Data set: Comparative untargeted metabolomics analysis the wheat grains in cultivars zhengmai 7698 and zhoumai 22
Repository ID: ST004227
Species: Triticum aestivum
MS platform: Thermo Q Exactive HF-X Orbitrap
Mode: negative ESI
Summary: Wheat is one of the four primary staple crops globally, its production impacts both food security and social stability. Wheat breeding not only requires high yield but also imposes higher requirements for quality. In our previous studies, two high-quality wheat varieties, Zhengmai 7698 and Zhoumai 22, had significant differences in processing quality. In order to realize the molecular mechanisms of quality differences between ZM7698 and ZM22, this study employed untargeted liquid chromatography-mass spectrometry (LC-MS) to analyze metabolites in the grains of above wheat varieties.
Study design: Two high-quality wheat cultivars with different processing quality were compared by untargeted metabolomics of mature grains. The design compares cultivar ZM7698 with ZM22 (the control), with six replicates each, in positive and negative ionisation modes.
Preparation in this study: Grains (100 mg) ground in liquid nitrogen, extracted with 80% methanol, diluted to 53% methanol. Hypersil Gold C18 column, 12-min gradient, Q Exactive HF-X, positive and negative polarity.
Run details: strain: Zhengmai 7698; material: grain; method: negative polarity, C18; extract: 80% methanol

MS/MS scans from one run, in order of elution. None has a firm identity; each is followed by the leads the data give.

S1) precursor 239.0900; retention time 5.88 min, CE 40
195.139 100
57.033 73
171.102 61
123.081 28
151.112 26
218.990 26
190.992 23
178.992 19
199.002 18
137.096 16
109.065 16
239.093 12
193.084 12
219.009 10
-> Ion formula probably C10H16NaO5-. Another ion of the same compound would help confirm this. (p = 0.84) The spectrum may be mixed.
Peak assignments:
- 171.102 = C9H15O3- loss of CHNaO2
- 137.096 = C9H13O-
- 123.081 = C8H11O-
- 109.065 = C7H9O-
- 57.033 = C3H5O-

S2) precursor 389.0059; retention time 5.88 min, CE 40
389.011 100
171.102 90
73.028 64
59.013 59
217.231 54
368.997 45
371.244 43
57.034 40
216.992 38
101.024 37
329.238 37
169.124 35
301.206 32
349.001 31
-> Losses from the precursor: HF to 368.997. Formula: undetermined. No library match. The spectrum may be mixed.

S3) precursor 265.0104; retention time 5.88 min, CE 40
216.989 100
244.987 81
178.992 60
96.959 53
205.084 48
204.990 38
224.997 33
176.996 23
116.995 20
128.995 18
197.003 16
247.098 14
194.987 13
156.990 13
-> Ion formula probably C8H4F7O2-. Another ion of the same compound would help confirm this. The spectrum may be mixed.

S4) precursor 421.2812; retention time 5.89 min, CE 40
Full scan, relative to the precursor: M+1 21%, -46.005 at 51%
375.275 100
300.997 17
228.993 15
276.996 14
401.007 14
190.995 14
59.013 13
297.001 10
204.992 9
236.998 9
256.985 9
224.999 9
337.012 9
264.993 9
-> Ion formula probably C21H41O8-. Another ion of the same compound would help confirm this.

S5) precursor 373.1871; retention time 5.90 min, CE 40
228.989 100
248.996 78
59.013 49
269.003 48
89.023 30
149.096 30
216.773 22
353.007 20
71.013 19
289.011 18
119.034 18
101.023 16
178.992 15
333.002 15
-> Ion formula probably C18H29O8-. The spectrum may be mixed.

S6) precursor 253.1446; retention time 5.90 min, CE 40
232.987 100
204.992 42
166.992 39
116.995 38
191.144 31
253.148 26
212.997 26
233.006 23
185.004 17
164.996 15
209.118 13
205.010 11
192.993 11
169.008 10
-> C14H21O4-; most likely C14H22O4 as [M-H]-. No structure assigned. Much of the strong signal is not assigned to this ion. The spectrum may be mixed.

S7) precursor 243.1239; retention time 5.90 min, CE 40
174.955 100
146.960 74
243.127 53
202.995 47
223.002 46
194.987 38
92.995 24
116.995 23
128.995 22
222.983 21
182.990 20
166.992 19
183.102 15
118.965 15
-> Ion formula probably C12H19O5-. Much of the strong signal is not assigned to this ion. The spectrum may be mixed.

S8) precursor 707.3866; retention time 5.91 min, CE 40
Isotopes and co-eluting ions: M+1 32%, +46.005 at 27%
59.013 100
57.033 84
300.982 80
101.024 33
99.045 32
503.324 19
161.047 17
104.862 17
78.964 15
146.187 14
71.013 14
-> Formula: undetermined. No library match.

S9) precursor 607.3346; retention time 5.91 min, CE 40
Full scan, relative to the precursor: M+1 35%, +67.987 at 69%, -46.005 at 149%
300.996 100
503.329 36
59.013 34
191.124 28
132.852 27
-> The ion is C29H51O13-. Another ion of the same compound would help confirm this.

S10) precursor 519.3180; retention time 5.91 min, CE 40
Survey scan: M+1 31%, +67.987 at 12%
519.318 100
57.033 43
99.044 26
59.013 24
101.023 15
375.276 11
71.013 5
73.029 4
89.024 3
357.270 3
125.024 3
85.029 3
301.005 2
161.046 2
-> Formula: undetermined. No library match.

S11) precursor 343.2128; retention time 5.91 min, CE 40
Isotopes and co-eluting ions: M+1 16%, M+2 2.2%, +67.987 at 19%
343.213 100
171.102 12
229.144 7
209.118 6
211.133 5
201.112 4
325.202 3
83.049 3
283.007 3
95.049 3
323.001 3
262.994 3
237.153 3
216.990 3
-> Possibly a dimer of the ion at 171.102. Formula: undetermined. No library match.

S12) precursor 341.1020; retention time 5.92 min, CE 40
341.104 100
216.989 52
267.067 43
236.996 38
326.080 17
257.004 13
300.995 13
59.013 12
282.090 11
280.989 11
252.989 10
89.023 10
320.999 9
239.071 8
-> Formula: undetermined. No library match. The spectrum may be mixed.

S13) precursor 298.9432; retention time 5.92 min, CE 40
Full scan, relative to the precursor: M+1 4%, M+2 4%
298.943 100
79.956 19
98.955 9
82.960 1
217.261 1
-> Reads as inorganic or metal-containing ion. (p = 0.80)

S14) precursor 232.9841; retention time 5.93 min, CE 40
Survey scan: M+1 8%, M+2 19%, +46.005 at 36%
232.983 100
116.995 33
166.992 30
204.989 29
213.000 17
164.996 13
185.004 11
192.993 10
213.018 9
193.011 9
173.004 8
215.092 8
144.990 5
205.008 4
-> Ion formula probably C7F7O-.

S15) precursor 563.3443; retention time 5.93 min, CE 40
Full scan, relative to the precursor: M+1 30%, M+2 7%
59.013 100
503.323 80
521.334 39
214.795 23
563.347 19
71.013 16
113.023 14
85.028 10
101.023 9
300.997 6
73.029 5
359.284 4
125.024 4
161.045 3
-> The ion is C28H51O11-.

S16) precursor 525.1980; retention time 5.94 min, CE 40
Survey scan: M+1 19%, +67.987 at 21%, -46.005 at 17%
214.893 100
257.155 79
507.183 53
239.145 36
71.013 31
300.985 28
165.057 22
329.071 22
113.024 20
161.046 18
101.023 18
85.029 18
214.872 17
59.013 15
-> Ion formula probably C25H33O12-.

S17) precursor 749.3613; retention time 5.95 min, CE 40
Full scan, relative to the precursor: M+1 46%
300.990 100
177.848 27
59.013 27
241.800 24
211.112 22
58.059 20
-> Ranked ion formulas (unconfirmed): C46H54O7P-, score 0.13. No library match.

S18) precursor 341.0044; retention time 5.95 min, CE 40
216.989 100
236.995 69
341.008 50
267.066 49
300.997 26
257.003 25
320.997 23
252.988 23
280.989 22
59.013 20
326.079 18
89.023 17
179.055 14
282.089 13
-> Formula: undetermined. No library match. The spectrum may be mixed.

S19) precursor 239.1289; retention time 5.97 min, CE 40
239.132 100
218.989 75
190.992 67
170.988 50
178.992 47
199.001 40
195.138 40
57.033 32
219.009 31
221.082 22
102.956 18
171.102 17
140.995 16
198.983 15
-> Losses from the precursor: CO2 to 195.138. Formula: undetermined. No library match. The spectrum may be mixed.

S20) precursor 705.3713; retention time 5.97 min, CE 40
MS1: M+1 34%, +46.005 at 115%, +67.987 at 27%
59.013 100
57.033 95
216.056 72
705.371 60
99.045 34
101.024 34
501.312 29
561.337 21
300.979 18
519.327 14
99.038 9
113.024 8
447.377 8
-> Formula: undetermined. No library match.

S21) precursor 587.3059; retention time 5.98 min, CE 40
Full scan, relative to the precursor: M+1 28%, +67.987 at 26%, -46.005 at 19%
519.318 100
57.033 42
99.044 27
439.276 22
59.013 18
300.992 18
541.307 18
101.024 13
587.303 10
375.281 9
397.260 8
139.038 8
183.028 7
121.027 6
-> Formula: undetermined. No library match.

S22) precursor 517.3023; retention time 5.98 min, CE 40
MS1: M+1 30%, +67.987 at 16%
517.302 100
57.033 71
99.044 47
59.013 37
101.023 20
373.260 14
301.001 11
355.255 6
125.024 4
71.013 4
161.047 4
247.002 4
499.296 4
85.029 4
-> Formula: undetermined. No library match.

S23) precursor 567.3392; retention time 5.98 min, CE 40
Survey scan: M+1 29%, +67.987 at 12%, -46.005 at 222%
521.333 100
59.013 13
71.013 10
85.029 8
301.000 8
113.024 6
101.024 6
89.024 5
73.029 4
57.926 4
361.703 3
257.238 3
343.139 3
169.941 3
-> Ion formula probably C27H51O12-.

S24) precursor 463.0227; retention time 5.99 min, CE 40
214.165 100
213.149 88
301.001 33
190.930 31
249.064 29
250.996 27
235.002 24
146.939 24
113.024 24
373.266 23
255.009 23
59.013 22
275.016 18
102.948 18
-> Formula: undetermined. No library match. The spectrum may be mixed.

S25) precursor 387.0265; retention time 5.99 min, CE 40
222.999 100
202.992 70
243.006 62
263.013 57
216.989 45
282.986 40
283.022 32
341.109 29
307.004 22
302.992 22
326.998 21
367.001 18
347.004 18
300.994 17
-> Reads as metal adduct ion. (p = 0.56) The spectrum may be mixed.

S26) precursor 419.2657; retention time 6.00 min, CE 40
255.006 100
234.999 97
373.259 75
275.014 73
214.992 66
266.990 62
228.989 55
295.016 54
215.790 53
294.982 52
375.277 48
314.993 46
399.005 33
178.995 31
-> Ion formula probably C21H39O8-. Another ion of the same compound would help confirm this. Much of the strong signal is not assigned to this ion. The spectrum may be mixed.

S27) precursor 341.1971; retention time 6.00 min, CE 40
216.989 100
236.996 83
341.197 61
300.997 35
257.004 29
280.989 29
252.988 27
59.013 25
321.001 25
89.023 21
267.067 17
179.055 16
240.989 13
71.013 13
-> Formula: undetermined. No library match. The spectrum may be mixed.

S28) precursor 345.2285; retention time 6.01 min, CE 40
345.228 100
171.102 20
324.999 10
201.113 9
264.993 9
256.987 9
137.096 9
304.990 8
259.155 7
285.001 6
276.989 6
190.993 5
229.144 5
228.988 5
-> Formula: undetermined. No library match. The spectrum may be mixed.

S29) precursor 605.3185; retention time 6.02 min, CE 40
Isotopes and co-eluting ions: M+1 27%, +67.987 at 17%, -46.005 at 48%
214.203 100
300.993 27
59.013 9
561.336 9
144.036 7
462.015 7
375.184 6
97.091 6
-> Ion formula probably C29H49O13-. Another ion of the same compound would help confirm this. Much of the strong signal is not assigned to this ion.
